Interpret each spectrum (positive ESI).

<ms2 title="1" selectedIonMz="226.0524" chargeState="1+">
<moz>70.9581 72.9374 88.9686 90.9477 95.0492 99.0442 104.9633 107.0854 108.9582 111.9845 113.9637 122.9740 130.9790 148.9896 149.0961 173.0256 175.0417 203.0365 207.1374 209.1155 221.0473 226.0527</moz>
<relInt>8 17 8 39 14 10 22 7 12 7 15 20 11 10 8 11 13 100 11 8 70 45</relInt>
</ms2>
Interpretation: Probably not a sample metabolite as such: iron adduct ion, FeC9H16NO2+. (p = 0.85). RT 2.7 min.

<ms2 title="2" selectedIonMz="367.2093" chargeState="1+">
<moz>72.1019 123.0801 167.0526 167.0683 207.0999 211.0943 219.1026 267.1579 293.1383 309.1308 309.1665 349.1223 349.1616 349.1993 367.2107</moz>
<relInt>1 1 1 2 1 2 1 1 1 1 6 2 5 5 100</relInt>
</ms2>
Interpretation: Ion formula probably C18H32NaO6+. (p = 0.79). RT 2.7 min.
Peaks: 123.0801: C8H11O+; 167.0683: C7H12NaO3+; 207.0999: C10H16NaO3+; 211.0943: C9H16NaO4+; 309.1308: C14H22NaO6+; 309.1665: C15H26NaO5+; 349.1993: C18H30NaO5+; 367.2107: precursor

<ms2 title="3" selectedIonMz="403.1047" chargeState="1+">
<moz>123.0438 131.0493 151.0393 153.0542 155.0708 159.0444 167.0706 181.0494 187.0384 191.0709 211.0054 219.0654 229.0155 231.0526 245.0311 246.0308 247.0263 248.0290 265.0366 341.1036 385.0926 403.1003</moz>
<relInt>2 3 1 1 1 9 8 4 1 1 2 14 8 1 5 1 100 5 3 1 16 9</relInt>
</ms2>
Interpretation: Tentative formulas, best first: C11H24N4O8PS+ (100% of fragment height); C16H20N4NaO5S+ (100% of fragment height). RT 2.7 min.

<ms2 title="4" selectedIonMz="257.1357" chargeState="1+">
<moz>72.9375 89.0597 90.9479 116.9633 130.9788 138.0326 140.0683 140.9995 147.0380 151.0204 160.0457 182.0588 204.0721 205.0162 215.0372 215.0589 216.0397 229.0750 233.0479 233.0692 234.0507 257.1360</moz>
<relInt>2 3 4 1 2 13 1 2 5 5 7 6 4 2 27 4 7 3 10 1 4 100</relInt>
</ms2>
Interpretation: Ion formula C11H22NaO5+; adduct and structure open. This ion alone may not settle the call. RT 2.7 min.

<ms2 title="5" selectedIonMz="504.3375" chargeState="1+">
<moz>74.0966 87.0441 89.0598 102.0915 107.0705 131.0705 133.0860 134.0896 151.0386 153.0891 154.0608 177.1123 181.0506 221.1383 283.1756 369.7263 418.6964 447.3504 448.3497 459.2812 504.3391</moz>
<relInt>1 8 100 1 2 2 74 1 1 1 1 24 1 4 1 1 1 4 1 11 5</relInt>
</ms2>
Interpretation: [M+NH4]+ of C22H46O11; best candidate, uncertain: CCOCCOCCOCCOCCOCCOCCOCCOCCOCCOCCO. (p = 0.64). RT 2.7 min.
Peaks: 87.0441: C4H7O2+; 89.0598: C4H9O2+; 133.0860: C6H13O3+; 177.1123: C8H17O4+; 459.2812: C20H43O11+; 504.3391: precursor
Possible structures for C22H46O11 [M+NH4]+ (probability): CCOCCOCCOCCOCCOCCOCCOCCOCCOCCOCCO 64%; OCCOCCOCCOCCOCCCCOCCOCCOCCOCCOCCO 3%; something else 33%

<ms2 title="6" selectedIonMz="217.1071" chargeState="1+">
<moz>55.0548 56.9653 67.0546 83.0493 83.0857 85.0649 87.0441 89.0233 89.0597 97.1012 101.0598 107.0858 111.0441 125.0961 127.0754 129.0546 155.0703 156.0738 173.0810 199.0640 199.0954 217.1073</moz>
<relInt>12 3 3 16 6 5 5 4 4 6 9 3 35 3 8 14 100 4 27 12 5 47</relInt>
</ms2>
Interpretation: Ion C10H17O5+, likely [M+H]+ of C10H16O5; structure open. (p = 0.87). RT 2.8 min.
Peaks: 55.0548: C4H7+; 83.0493: C5H7O+; 83.0857: C6H11+; 85.0649: C5H9O+; 87.0441: C4H7O2+; 89.0233: C3H5O3+; 89.0597: C4H9O2+; 97.1012: C7H13+; 101.0598: C5H9O2+; 111.0441: C6H7O2+; 127.0754: C7H11O2+; 129.0546: C6H9O3+; 155.0703: C8H11O3+; 173.0810: C8H13O4+; 217.1073: precursor
Possible structures (probability): Lactone G (AA-DEG), O=C1CCCCC(=O)OCCOCCO1 as [M+H]+ 30%; bis(2-hydroxyethyl) hexanedioate, O=C(CCCCC(=O)OCCO)OCCO as [M+H-H2O]+ 14%; something else 56%

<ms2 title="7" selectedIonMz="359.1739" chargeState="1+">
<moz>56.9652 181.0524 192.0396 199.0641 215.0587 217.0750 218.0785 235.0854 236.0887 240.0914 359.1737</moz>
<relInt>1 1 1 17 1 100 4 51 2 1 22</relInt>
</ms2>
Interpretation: Likely metal adduct ion. (p = 0.77). RT 2.8 min.

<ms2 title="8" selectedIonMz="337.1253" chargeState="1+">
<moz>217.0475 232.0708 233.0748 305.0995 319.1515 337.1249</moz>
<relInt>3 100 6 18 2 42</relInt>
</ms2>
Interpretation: Ion C15H22NaO7+, likely [M+Na]+ of C15H22O7; structure open. (p = 0.87). RT 2.8 min.
Peaks: 232.0708: C11H13NaO4+•; 305.0995: C14H18NaO6+; 337.1249: precursor
Possible structures for C15H22O7 [M+Na]+ (probability): COc1cc(C=CCO)cc(OC)c1OC(CO)C(O)CO (in silico) 18%; something else 82%

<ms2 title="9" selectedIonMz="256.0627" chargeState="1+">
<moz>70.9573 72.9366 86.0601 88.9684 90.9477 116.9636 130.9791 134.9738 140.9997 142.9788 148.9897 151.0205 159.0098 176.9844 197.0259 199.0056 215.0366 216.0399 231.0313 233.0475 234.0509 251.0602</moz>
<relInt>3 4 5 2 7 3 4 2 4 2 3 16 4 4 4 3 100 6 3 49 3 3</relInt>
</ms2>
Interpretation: Probably not a sample metabolite as such: iron adduct ion, FeC10H18NO3+. (p = 0.79). RT 2.8 min.

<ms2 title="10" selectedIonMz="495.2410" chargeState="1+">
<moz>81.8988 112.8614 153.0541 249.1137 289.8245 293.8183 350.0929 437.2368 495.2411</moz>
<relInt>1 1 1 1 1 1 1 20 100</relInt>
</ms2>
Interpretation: Ion formula probably C20H40NaO12+. A better scan would help confirm this. (p = 0.70). RT 2.8 min.
Peaks: 153.0541: C8H9O3+; 495.2411: precursor

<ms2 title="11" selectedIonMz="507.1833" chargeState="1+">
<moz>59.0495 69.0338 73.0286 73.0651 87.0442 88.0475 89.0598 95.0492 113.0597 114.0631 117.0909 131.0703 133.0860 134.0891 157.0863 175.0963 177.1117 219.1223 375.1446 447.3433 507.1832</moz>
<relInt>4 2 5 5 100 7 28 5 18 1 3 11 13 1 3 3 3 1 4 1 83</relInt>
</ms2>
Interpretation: Small ions: 133.0860 C6H13O3+, 131.0703 C6H11O3+, 89.0598 C4H9O2+, 87.0442 C4H7O2+. Tentative formulas, best first: C25H31O11+ (88% of fragment height); C29H31O6S+ (85% of fragment height); C20H31N2O13+ (85% of fragment height). RT 2.8 min.

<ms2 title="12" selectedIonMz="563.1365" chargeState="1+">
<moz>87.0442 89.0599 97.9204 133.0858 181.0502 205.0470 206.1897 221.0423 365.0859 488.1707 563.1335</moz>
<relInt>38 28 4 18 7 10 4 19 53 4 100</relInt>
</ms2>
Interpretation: Small ions: 89.0599 C4H9O2+, 87.0442 C4H7O2+. RT 2.8 min.

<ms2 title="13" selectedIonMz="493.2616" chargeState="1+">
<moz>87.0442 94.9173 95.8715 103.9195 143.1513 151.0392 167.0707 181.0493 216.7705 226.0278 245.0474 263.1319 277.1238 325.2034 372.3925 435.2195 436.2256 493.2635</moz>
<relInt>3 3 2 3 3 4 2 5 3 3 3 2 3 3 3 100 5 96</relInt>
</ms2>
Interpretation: Ion C21H42NaO11+, likely [M+Na]+ of C21H42O11; structure open. This ion alone may not settle the call. (p = 0.90). RT 2.8 min.
Peaks: 151.0392: C8H7O3+; 181.0493: C9H9O4+; 435.2195: C18H36NaO10+; 493.2635: precursor

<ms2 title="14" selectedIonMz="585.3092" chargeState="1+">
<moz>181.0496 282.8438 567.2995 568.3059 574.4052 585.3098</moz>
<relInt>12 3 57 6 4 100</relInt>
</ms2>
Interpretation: Precursor loses H2O to 567.2995. Tentative formulas, best first: C30H51O7P2+ (79% of fragment height); C30H49O9S+ (79% of fragment height). If right, neutral C30H50O7P2, [M+H]+. Under C30H51O7P2+: fragments: 567.2995 C30H49O6P2+, 181.0496 C9H9O4+. RT 2.8 min.

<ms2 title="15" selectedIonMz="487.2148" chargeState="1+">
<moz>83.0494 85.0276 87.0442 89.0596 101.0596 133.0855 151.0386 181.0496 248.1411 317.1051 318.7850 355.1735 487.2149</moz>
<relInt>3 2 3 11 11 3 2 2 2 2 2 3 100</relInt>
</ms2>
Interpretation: Ion C21H36NaO11+, likely [M+Na]+ of C21H36O11; structure open. A better scan would help confirm this. (p = 0.73). RT 2.8 min.
Peaks: 83.0494: C5H7O+; 85.0276: C4H5O2+; 87.0442: C4H7O2+; 89.0596: C4H9O2+; 101.0596: C5H9O2+; 133.0855: C6H13O3+; 151.0386: C8H7O3+; 181.0496: C9H9O4+; 248.1411: C15H20O3+•; 355.1735: C16H28NaO7+; 487.2149: precursor

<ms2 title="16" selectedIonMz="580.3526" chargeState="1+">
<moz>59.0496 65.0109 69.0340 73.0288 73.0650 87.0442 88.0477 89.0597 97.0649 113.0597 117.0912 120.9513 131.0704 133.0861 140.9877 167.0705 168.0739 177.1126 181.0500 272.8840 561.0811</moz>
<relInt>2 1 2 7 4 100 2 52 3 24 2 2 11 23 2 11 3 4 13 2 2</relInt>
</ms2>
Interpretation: Ion formula probably C24H54NO14+. Class: Organooxygen compounds. (p = 0.66). RT 2.8 min.
Peaks: 73.0288: C3H5O2+; 73.0650: C4H9O+; 87.0442: C4H7O2+; 89.0597: C4H9O2+; 113.0597: C6H9O2+; 131.0704: C6H11O3+; 133.0861: C6H13O3+; 167.0705: C9H11O3+; 177.1126: C8H17O4+; 181.0500: C9H9O4+
Possible structures for C24H50O14 [M+NH4]+ (probability): OCCOCCOCCOCCOCCOCCOCCOCCOCCOCCOCCOCCOO 20%; OCCOCCOCCOCCOCCOCCOOCCOCCOCCOCCOCCOCCO 4%; something else 76%

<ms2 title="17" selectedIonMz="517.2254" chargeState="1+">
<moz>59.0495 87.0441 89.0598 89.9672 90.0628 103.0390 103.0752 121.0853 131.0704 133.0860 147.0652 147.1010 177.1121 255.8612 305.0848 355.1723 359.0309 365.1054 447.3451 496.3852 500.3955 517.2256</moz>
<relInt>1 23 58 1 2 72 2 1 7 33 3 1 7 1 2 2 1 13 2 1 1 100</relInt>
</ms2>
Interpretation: Ion C22H38NaO12+, likely [M+Na]+ of C22H38O12; structure open. (p = 0.76). RT 2.9 min.
Peaks: 87.0441: C4H7O2+; 89.0598: C4H9O2+; 103.0390: C4H7O3+; 131.0704: C6H11O3+; 133.0860: C6H13O3+; 177.1121: C8H17O4+; 365.1054: C12H22NaO11+; 517.2256: precursor

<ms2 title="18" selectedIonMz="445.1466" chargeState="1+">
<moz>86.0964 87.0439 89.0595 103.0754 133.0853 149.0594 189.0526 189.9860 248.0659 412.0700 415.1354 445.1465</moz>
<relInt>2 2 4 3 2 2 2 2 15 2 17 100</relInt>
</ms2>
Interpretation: Precursor loses CH2O to 415.1354. Small ions: 103.0754 C5H11O2+, 89.0595 C4H9O2+, 87.0439 C4H7O2+, 86.0964 C5H12N+. RT 2.9 min.

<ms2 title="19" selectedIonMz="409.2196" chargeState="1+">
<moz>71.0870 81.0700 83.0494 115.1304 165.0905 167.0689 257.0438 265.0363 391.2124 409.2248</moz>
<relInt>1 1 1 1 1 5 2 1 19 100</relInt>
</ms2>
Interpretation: Tentative formulas, best first: C22H33O7+ (54% of fragment height). If right, neutral C22H32O7, [M+H]+. Under C22H33O7+: assigned ions: 391.2124 C22H31O6+, 165.0905 C10H13O2+, 83.0494 C5H7O+, 81.0700 C6H9+. RT 2.9 min.

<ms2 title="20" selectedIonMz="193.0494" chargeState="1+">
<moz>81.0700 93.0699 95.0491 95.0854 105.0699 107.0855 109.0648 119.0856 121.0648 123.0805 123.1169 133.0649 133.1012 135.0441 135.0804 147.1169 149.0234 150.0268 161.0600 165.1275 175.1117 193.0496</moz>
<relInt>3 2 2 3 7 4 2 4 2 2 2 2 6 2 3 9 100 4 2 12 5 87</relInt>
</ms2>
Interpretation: Ion formula C10H9O4+; adduct and structure open. A better scan would help confirm this. (p = 0.96). RT 2.9 min.
Peaks: 105.0699: C8H9+; 149.0234: C8H5O3+; 193.0496: precursor
Possible structures (probability): 4-[(2-hydroxyethoxy)carbonyl]benzoic acid, O=C(O)c1ccc(C(=O)OCCO)cc1 as [M+H-H2O]+ 12%; 3,4-dihydro-2,5-benzodioxocine-1,6-dione, O=C1OCCOC(=O)c2ccccc21 as [M+H]+ 8%; 3,6-dioxabicyclo[6.3.1]dodeca-1(12),8,10-triene-2,7-dione, O=C1OCCOC(=O)c2cccc1c2 as [M+H]+ 6%; 3,6-dioxabicyclo[6.2.2]dodeca-1(10),8,11-triene-2,7-dione, O=C1OCCOC(=O)c2ccc1cc2 as [M+H]+ 4%; something else 70%

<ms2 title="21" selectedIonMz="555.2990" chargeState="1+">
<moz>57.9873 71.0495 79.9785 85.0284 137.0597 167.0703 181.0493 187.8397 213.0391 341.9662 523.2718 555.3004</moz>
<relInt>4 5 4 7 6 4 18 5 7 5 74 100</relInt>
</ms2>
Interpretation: Ion C23H48NaO13+, likely [M+Na]+ of C23H48O13; structure open. This ion alone may not settle the call. (p = 0.77). RT 2.9 min.
Peaks: 71.0495: C4H7O+; 85.0284: C4H5O2+; 137.0597: C8H9O2+; 167.0703: C9H11O3+; 181.0493: C9H9O4+; 213.0391: C9H9O6+; 523.2718: C22H44NaO12+; 555.3004: precursor

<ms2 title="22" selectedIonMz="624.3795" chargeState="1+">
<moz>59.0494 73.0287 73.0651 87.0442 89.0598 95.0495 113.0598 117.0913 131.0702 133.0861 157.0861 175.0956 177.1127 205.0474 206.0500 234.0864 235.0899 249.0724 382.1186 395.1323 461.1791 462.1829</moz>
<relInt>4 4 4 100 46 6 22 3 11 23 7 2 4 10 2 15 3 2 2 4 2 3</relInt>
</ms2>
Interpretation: Ion formula probably C26H58NO15+. This ion alone may not settle the call. (p = 0.65). RT 2.9 min.
Peaks: 73.0287: C3H5O2+; 73.0651: C4H9O+; 87.0442: C4H7O2+; 89.0598: C4H9O2+; 95.0495: C6H7O+; 113.0598: C6H9O2+; 131.0702: C6H11O3+; 133.0861: C6H13O3+; 157.0861: C8H13O3+

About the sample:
MS platform: Q Exactive
Study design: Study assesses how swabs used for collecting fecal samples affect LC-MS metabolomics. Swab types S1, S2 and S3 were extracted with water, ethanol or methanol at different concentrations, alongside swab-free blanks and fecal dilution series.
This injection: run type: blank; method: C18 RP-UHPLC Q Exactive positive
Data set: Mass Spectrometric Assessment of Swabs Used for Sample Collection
Keywords: Swab, metabolomics, GNPS, feces
